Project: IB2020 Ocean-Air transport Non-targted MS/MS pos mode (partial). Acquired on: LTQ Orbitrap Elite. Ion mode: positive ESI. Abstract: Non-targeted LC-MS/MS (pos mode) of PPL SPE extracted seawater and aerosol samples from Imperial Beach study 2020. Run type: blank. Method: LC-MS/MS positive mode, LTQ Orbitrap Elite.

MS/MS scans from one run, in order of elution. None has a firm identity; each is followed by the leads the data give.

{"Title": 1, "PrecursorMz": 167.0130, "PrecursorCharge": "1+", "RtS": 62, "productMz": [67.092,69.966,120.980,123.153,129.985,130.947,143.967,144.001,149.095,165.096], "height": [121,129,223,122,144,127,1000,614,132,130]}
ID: Likely inorganic or metal-containing ion. A better scan would help confirm this.

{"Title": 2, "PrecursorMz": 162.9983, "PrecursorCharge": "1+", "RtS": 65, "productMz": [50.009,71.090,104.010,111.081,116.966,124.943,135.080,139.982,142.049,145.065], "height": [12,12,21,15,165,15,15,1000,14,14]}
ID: Likely inorganic or metal-containing ion.

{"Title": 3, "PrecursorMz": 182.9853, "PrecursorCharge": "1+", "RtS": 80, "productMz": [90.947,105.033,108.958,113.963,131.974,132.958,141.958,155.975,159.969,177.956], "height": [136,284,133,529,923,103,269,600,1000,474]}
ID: Likely inorganic or metal-containing ion.

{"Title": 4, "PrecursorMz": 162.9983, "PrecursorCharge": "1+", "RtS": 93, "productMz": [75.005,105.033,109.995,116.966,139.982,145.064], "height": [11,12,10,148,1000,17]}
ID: Likely inorganic or metal-containing ion.

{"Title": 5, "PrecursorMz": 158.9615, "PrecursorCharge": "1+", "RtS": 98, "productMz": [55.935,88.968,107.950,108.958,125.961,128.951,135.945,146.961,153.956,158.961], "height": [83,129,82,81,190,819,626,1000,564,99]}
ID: Likely inorganic or metal-containing ion.

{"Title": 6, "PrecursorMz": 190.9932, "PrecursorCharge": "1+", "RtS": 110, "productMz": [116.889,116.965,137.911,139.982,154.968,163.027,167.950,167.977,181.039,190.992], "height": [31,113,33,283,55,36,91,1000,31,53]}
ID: Likely inorganic or metal-containing ion.

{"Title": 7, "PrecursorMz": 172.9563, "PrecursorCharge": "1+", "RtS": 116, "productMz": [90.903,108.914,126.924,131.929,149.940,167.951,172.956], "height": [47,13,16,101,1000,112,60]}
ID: Likely inorganic or metal-containing ion.

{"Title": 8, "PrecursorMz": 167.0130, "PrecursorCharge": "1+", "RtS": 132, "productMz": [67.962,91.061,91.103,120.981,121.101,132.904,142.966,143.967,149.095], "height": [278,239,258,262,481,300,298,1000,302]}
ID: Likely inorganic or metal-containing ion. A better scan would help confirm this.

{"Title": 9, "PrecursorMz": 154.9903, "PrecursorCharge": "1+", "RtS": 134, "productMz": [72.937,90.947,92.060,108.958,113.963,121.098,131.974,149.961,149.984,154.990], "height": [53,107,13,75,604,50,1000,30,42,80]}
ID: Likely inorganic or metal-containing ion.

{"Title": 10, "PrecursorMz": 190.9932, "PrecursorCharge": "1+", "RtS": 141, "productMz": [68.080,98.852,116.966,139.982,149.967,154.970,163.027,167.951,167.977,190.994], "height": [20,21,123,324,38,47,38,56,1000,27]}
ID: Likely inorganic or metal-containing ion.

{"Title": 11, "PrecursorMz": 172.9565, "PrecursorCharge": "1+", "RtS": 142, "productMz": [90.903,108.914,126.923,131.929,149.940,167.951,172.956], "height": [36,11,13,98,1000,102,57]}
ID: Likely inorganic or metal-containing ion.

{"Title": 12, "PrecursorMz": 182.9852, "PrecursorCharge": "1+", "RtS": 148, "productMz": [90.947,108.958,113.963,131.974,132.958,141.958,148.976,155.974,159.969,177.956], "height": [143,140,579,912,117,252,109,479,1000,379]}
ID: Likely inorganic or metal-containing ion.

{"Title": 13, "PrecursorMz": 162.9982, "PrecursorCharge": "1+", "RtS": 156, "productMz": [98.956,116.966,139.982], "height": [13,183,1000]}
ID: Likely inorganic or metal-containing ion.

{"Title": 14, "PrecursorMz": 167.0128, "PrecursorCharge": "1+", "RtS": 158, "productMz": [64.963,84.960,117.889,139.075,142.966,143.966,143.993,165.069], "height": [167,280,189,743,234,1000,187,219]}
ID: Likely inorganic or metal-containing ion.

{"Title": 15, "PrecursorMz": 194.1175, "PrecursorCharge": "1+", "RtS": 164, "productMz": [72.080,105.033,135.043,141.970,149.059,163.858,170.942,170.973,188.924,194.117], "height": [542,29,37,74,907,21,36,151,34,1000], "assignment": ["C4H10N+","","C8H7O2+ loss of C3H9N","","C9H9O2+ loss of C2H7N","","","","","C11H16NO2+ precursor"]}
ID: Likely formula C11H15NO2 ([M+H]+, ion C11H16NO2+). Class: Benzene and substituted derivatives.
Chance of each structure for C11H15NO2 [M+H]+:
- 2-(Dimethylamino)ethyl benzoate, CN(C)CCOC(=O)c1ccccc1: 40%
- not listed: 60%

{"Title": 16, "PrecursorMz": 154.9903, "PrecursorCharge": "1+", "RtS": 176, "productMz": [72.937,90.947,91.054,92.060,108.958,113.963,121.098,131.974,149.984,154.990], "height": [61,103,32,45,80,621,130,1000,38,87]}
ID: Likely inorganic or metal-containing ion.

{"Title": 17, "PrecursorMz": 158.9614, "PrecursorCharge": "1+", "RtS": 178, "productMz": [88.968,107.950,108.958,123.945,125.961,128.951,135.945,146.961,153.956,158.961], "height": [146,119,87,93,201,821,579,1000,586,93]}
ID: Likely inorganic or metal-containing ion.

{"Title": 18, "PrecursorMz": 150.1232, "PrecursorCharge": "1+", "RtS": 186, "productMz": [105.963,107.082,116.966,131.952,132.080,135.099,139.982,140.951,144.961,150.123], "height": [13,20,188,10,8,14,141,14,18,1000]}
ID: Likely inorganic or metal-containing ion.

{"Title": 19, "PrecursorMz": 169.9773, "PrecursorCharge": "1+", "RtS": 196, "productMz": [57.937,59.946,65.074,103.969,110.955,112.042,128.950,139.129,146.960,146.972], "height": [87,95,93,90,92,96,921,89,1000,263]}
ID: Likely inorganic or metal-containing ion.

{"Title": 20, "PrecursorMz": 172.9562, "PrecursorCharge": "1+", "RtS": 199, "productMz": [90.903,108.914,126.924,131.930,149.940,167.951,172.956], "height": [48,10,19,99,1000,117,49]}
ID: Likely inorganic or metal-containing ion.

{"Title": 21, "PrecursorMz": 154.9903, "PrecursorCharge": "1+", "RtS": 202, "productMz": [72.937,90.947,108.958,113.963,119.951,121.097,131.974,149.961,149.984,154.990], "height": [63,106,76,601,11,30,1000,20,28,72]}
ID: Likely inorganic or metal-containing ion.

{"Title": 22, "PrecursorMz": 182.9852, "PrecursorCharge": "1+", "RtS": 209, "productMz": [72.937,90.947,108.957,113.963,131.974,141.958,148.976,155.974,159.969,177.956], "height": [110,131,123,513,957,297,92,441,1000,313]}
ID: Likely inorganic or metal-containing ion.

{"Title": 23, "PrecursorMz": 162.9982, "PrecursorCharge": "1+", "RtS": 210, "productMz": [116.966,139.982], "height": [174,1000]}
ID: Likely inorganic or metal-containing ion.

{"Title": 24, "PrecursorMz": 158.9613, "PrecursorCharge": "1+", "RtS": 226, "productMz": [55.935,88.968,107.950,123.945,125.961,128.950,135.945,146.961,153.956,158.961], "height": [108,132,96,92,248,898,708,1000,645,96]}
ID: Likely inorganic or metal-containing ion.

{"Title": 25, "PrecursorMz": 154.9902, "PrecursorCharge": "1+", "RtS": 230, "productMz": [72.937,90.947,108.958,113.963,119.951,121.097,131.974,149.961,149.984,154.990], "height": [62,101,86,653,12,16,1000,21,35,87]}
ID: Likely inorganic or metal-containing ion.

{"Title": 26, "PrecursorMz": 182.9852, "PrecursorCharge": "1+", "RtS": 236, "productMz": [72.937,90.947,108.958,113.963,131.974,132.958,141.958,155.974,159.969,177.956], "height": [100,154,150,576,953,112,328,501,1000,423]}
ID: Likely inorganic or metal-containing ion.

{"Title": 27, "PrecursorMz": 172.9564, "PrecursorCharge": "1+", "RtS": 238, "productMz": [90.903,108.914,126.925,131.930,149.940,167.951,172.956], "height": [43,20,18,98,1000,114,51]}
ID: Likely inorganic or metal-containing ion.

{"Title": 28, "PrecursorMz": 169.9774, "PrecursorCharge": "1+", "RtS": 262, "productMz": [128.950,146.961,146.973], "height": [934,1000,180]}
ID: Likely inorganic or metal-containing ion. A better scan would help confirm this.

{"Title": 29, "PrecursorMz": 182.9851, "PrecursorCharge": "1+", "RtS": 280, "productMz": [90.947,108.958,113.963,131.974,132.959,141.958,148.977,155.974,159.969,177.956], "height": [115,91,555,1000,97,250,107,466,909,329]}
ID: Likely inorganic or metal-containing ion.

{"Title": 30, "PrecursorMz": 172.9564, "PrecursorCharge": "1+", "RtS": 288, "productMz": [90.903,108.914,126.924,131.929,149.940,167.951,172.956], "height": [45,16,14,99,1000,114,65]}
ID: Likely inorganic or metal-containing ion.

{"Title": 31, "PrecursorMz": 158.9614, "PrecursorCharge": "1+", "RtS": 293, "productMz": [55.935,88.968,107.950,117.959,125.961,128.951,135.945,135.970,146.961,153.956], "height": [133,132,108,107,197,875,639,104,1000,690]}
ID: Likely inorganic or metal-containing ion.

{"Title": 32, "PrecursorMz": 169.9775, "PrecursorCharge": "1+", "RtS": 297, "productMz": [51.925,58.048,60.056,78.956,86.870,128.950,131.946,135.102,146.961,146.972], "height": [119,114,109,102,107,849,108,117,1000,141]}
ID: Likely inorganic or metal-containing ion. A better scan would help confirm this.

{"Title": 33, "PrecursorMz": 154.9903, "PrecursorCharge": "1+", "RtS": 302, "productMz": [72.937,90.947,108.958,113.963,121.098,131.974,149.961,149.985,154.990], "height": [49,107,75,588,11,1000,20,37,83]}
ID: Likely inorganic or metal-containing ion.

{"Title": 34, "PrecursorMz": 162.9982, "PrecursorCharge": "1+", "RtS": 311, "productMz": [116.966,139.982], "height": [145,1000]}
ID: Likely inorganic or metal-containing ion.
